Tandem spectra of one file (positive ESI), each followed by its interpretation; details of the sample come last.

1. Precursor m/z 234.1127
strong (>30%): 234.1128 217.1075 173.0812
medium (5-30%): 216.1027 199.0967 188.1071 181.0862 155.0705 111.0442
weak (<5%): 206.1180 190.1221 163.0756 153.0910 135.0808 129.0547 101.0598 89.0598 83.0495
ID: Ion formula probably C13H16NO3+. This scan alone may not settle the call. Retention time: 128 s.

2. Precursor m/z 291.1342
strong (>30%): 291.1338 [C15H19N2O4+ precursor]
medium (5-30%): 273.1230 [C15H17N2O3+] 255.1132 [C15H15N2O2+] 249.1447 193.0974 [C10H13N2O2+] 179.0817 [C9H11N2O2+] 169.0971 [C8H13N2O2+] 145.0649 [C10H9O+]
weak (<5%): 256.0979 [C15H14NO3+] 245.1279 [C14H17N2O2+] 228.1017 [C14H14NO2+] 212.1075 [C14H14NO+] 211.1078 [C10H15N2O3+] 181.0970 [C9H13N2O2+] 140.0702 [C7H10NO2+] 137.0710 [C7H9N2O+] 136.0754 [C8H10NO+] 119.0853 [C9H11+]
ID: C15H19N2O4+; most likely C15H18N2O4 as [M+H]+. No structure assigned. Retention time: 115 s.

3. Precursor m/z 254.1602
strong (>30%): 209.1024 [C8H17O6+] 163.0967 [C7H15O4+] 149.0236
medium (5-30%): 236.0918 191.0916 [C8H15O5+] 103.0391 [C4H7O3+] 89.0599 [C4H9O2+] 87.0442 [C4H7O2+]
weak (<5%): 237.1235 237.0762 236.1291 208.0979 190.0870 164.1072 107.0704 [C4H11O3+] 103.0756 [C5H11O2+] 90.9769 77.0601
ID: Ion formula probably C10H24NO6+. Retention time: 113 s.

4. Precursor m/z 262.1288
strong (>30%): 226.1075 [C11H16NO4+] 184.0970 [C9H14NO3+] 168.0656 [C8H10NO3+] 152.0707 [C8H10NO2+] 126.0551 [C6H8NO2+]
medium (5-30%): 220.1182 [C9H18NO5+] 186.0760 [C8H12NO4+] 182.0821 [C9H12NO3+] 174.1124 [C8H16NO3+] 170.0817 [C8H12NO3+] 166.0863 [C9H12NO2+] 162.0762 [C6H12NO4+] 144.0656 [C6H10NO3+] 138.0917 [C8H12NO+] 124.0758 [C7H10NO+] 123.0806 [C8H11O+] 102.0549 [C4H8NO2+] 84.0446 [C4H6NO+]
ID: C11H20NO6+; most likely C11H19NO6 as [M+H]+. No structure assigned. Retention time: 136 s.

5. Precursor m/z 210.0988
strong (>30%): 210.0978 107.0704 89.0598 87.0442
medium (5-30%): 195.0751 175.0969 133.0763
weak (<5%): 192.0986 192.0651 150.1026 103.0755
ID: Ion formula probably C8H12N5O2+. This scan alone may not settle the call. Retention time: 132 s.

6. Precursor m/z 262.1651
strong (>30%): 244.1352 227.0917 220.1173 [C9H18NO5+] 202.1075 [C9H16NO4+] 185.0812 [C9H13O4+] 170.0813 168.0655 153.0547 126.0549 125.0593 [C7H9O2+] 109.0648 [C7H9O+]
medium (5-30%): 202.0887 200.0907 188.0924 [C8H14NO4+] 128.0713 124.0393 98.0604 97.0646 [C6H9O+]
ID: Ion formula probably C12H24NO5+. The call may need more than this one scan. Retention time: 124 s.

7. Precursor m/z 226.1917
strong (>30%): 226.1925 [C12H24N3O+ precursor]
medium (5-30%): 209.1651 [C12H21N2O+] 208.0960 190.0870 180.1026 164.1077 140.0342 117.1391 [C6H17N2+] 100.1122 [C6H14N+] 87.0443
weak (<5%): 166.0867 162.0922 139.0870 [C7H11N2O+] 127.0867 [C6H11N2O+] 125.0711 [C6H9N2O+] 110.0602 [C6H8NO+] 83.0859 [C6H11+] 82.0655 [C5H8N+]
ID: C12H24N3O+; most likely C12H23N3O as [M+H]+. No structure assigned. Retention time: 132 s.

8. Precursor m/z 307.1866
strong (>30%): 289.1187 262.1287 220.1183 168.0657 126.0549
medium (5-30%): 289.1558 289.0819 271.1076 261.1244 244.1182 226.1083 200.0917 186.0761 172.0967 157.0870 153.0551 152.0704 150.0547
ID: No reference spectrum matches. Formula: undetermined. Mass differences fit C2H7N to 262.1287. By mass alone: 172.0967 C8H14NO3+. Retention time: 129 s.

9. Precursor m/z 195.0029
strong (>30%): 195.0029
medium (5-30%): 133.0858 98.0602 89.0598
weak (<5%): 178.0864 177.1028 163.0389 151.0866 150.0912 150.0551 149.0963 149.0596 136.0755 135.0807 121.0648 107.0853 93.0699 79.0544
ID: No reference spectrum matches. Formula: undetermined. Retention time: 144 s.

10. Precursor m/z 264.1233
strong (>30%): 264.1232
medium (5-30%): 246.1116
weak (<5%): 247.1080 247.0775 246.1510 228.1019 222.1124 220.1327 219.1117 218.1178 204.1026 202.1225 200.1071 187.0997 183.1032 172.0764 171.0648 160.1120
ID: C14H18NO4+; most likely C14H17NO4 as [M+H]+. No structure assigned. Retention time: 120 s.

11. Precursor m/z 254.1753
strong (>30%): 254.1754 [C14H24NO3+ precursor]
medium (5-30%): 149.0236 89.0599 87.0442 [C4H7O2+]
weak (<5%): 237.1271 237.0750 236.1650 [C14H22NO2+] 236.0919 236.0555 219.1227 208.0971 191.1057 149.0964 [C10H13O+] 131.0706 [C6H11O3+] 131.0338 117.0549 [C5H9O3+] 93.0700 [C7H9+] 85.0652 [C5H9O+]
ID: Ion formula probably C14H24NO3+. Retention time: 139 s.

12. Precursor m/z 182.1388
strong (>30%): 165.1123 [C7H17O4+] 103.0755 [C5H11O2+ from *CCOCCOC]
medium (5-30%): 133.0860 [C6H13O3+] 89.0599 [C4H9O2+]
weak (<5%): 154.0863 77.0601
ID: Likely Triethylene glycol monomethyl ether, COCCOCCOCCO (C7H16O4, [M+NH4]+). Retention time: 134 s.
Candidates for C7H16O4 [M+NH4]+, with the chance of each: Triethylene glycol monomethyl ether, COCCOCCOCCO: 0.80 | not listed: 0.20

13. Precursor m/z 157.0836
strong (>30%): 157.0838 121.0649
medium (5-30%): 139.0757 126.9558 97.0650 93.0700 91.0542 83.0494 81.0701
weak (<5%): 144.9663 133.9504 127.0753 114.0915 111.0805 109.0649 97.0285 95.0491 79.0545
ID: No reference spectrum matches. Formula: undetermined. By mass alone: 97.0285 C5H5O2+, 83.0494 C5H7O+. Retention time: 127 s.

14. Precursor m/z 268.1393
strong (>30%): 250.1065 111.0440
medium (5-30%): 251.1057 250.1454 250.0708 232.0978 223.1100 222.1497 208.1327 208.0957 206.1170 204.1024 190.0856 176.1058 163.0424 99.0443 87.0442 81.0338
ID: Ion formula probably C10H22NO7+. The call may need more than this one scan. Retention time: 118 s.

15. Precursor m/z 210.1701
strong (>30%): 107.0704 [C4H11O3+] 89.0598 [C4H9O2+]
medium (5-30%): 87.0442 [C4H7O2+]
weak (<5%): 195.0752 192.1009 192.0652 175.0970 103.0754
ID: Ion formula probably C9H24NO4+. Retention time: 134 s.

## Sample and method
Source given for the study: environmental samples
Acquired on: Q Exactive
Material: reef water dissolved organic matter
Setting: coral reef
Title: Moorea2021 Diel PearlJam Recharge
Tags: Coral reefs, DOM
